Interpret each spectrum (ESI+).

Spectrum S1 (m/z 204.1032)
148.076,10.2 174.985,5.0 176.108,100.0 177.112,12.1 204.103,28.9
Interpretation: Tentative composition C12H14NO2+. Confidence 0.50. Observed at 59 s.
Peak formulas, by exact mass: 148.076 C9H10NO+; 176.108 C11H14NO+; 204.103 C12H14NO2+ (precursor)
Candidates for C12H13NO2 [M+H]+, with the chance of each: 1-ethyl-5-hydroxy-2-methylindole-3-carbaldehyde, CCn1c(C)c(C=O)c2cc(O)ccc21 (30%); not listed (70%)

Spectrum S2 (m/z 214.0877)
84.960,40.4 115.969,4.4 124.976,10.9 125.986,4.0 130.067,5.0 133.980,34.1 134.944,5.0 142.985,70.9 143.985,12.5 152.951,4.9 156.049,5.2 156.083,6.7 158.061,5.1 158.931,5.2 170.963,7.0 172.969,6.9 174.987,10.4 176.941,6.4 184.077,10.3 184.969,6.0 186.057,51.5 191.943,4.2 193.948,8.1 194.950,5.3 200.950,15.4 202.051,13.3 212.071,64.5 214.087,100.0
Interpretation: Composition C13H12NO2+; not identified further. This scan alone may not settle the call. Observed at 59 s.

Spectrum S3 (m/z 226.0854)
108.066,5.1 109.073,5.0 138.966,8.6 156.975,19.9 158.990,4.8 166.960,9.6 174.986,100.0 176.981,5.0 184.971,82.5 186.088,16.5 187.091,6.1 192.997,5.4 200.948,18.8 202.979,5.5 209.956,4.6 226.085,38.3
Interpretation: Likely inorganic or metal-containing ion. This scan alone may not settle the call. Confidence 0.78. Observed at 59 s.

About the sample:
Instrument: impact
Study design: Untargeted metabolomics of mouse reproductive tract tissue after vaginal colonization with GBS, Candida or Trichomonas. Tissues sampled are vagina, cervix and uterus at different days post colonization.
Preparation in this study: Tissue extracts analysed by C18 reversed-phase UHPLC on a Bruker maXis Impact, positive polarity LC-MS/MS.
Method: C18 RP-UHPLC positive maXis Impact
Material: standard mix
Run type: standard
Keywords: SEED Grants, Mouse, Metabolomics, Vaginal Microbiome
